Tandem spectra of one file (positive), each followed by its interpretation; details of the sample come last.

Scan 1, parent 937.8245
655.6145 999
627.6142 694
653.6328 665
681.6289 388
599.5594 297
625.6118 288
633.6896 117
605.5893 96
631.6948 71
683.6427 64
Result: Ion formula C59H110NaO6+; adduct and structure open. A better scan would help confirm this. Some main peaks are unassigned, so the spectrum may be mixed. Eluted at 29.1 min.

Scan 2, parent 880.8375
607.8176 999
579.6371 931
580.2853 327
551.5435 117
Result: Tentative composition C55H110NO6+. A better scan would help confirm this. Eluted at 29.2 min.

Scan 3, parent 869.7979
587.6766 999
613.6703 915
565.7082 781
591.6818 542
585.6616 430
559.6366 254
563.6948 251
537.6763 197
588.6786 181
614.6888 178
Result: Tentative composition C55H106NaO5+. Another ion of the same compound would help confirm this. Eluted at 29.4 min.

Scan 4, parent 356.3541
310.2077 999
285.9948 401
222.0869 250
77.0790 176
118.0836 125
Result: Ion formula C22H46NO2+; adduct and structure open. Eluted at 29.0 min.

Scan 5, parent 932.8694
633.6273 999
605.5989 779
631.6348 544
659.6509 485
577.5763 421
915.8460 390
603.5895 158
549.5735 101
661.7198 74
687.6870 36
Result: Tentative composition C59H114NO6+. Eluted at 29.1 min.

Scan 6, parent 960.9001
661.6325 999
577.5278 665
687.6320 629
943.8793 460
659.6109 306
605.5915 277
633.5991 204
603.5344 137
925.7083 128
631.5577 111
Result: Ion formula C61H118NO6+; adduct and structure open. Eluted at 29.5 min.

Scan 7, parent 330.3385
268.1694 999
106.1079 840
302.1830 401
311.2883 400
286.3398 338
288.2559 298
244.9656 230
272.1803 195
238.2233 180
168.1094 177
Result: Ion formula C20H44NO2+; adduct and structure open. Some main peaks are unassigned, so the spectrum may be mixed. Eluted at 29.4 min.

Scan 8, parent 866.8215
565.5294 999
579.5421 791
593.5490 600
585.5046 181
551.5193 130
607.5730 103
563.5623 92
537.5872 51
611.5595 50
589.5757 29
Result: Ion formula C54H108NO6+; adduct and structure open. Eluted at 29.0 min.

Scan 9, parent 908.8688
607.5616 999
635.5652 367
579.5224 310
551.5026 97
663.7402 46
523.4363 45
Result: Tentative composition C57H114NO6+. Eluted at 29.6 min.

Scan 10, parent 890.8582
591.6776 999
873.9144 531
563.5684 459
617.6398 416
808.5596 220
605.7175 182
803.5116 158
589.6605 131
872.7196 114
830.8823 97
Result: Tentative composition C57H112NO5+. A better scan would help confirm this. Eluted at 29.4 min.

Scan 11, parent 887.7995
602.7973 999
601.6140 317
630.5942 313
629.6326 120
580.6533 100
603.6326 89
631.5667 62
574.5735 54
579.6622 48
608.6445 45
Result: Ion formula C55H106NaO6+; adduct and structure open. What was isolated is the M+2 isotope of that ion. Eluted at 29.2 min.

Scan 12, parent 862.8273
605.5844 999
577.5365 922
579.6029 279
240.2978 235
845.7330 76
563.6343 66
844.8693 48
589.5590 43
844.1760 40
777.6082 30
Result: Tentative composition C55H108NO5+. A better scan would help confirm this. Eluted at 29.3 min.

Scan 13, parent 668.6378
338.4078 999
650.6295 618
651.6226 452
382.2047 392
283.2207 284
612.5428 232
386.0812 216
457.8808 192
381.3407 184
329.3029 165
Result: Tentative composition C45H82NO2+. Eluted at 29.2 min.

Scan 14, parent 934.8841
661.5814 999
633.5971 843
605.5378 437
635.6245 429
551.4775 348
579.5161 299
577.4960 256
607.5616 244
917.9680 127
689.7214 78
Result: Ion formula C59H116NO6+; adduct and structure open. Some main peaks are unassigned, so the spectrum may be mixed. Eluted at 29.6 min.

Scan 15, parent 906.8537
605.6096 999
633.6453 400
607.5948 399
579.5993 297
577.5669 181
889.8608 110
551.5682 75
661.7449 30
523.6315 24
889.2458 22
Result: Ion formula C57H112NO6+; adduct and structure open. A better scan would help confirm this. Eluted at 29.1 min.

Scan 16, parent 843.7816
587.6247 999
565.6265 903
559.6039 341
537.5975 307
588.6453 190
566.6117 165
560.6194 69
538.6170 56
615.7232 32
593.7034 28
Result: Tentative composition C53H104NaO5+. Another ion of the same compound would help confirm this. Eluted at 29.5 min.

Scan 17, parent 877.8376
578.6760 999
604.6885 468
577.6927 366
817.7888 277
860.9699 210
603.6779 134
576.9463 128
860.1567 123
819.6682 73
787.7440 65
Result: Tentative composition C55H109N2O5+. A better scan would help confirm this. Eluted at 29.0 min.

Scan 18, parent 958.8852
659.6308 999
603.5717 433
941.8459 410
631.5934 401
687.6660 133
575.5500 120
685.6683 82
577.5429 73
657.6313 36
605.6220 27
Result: Ion formula C61H116NO6+; adduct and structure open. Eluted at 29.1 min.

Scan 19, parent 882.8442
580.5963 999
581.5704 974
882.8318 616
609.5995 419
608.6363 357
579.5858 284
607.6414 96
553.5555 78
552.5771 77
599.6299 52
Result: Tentative composition C55H110NO6+. What was isolated is the M+2 isotope of that ion. Eluted at 29.2 min.

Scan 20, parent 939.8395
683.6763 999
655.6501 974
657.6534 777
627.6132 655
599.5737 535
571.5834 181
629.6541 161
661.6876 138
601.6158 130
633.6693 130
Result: Tentative composition C59H112NaO6+. A better scan would help confirm this. Eluted at 29.6 min.

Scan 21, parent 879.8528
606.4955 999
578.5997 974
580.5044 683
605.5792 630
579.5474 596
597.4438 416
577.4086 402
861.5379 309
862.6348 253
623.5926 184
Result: Tentative composition C55H111N2O5+. Another ion of the same compound would help confirm this. Eluted at 29.5 min.

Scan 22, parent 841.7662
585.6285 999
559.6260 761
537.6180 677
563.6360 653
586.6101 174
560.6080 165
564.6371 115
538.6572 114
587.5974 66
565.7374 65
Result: Tentative composition C53H102NaO5+. Another ion of the same compound would help confirm this. Eluted at 29.0 min.

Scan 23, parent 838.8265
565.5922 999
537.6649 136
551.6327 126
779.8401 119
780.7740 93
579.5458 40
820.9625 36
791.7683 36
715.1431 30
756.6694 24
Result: Tentative composition C53H108NO5+. Eluted at 29.5 min.

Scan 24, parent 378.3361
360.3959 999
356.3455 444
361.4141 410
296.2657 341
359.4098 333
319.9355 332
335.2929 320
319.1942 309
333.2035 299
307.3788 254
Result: Ion formula C22H45NNaO2+; adduct and structure open. Another ion of the same compound would help confirm this. Some main peaks are unassigned, so the spectrum may be mixed. Eluted at 29.4 min.

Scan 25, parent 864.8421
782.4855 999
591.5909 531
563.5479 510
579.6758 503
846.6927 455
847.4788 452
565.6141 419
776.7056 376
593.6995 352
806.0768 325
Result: Tentative composition C55H110NO5+. A better scan would help confirm this. Eluted at 29.6 min.

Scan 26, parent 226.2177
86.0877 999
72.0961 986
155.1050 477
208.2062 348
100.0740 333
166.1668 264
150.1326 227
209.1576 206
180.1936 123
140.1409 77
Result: Neutral losses: H2O to 208.2062. Tentative composition C14H28NO+. A better scan would help confirm this. Some main peaks are unassigned, so the spectrum may be mixed. Eluted at 29.3 min.

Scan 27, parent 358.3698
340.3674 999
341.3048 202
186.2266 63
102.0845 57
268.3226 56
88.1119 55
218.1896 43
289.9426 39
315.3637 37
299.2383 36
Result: Ion formula C22H48NO2+; adduct and structure open. Eluted at 29.7 min.

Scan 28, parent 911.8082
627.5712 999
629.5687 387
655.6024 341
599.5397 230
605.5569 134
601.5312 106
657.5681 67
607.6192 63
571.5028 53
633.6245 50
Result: C57H108NaO6+; most likely C57H108O6 as [M+Na]+. No structure assigned. Class: Glycerolipids. A better scan would help confirm this. Eluted at 29.3 min.

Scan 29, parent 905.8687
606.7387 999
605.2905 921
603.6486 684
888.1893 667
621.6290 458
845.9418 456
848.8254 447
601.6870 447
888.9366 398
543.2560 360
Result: Tentative composition C57H113N2O5+. Another ion of the same compound would help confirm this. Eluted at 29.5 min.

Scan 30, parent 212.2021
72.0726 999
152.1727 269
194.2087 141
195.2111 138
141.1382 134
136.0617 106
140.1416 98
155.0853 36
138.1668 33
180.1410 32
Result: Tentative composition C13H26NO+. Some main peaks are unassigned, so the spectrum may be mixed. Eluted at 29.2 min.

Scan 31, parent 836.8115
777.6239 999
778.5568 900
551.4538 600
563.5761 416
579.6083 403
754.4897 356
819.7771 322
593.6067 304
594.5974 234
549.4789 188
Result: Tentative composition C53H106NO5+. Eluted at 29.4 min.

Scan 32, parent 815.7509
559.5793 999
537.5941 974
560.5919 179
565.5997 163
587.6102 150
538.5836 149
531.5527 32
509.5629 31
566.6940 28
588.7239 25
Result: Tentative composition C51H100NaO5+. Another ion of the same compound would help confirm this. Eluted at 29.1 min.

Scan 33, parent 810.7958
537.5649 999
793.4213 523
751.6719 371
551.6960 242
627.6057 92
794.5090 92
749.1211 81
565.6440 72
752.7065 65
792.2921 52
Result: Tentative composition C51H104NO5+. Eluted at 29.1 min.

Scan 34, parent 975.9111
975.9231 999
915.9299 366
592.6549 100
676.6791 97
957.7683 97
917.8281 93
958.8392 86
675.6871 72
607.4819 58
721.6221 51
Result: Ion formula C61H119N2O6+; adduct and structure open. Another ion of the same compound would help confirm this. Eluted at 29.6 min.

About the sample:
Organism: Homo sapiens
MS platform: LTQ Orbitrap Velos
Preparation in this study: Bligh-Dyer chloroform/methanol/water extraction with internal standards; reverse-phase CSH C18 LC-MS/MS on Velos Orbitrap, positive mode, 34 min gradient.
Sample: treatment: viral protein N plasmid; material: cells; time: 48 h; strain: HEK293T
Data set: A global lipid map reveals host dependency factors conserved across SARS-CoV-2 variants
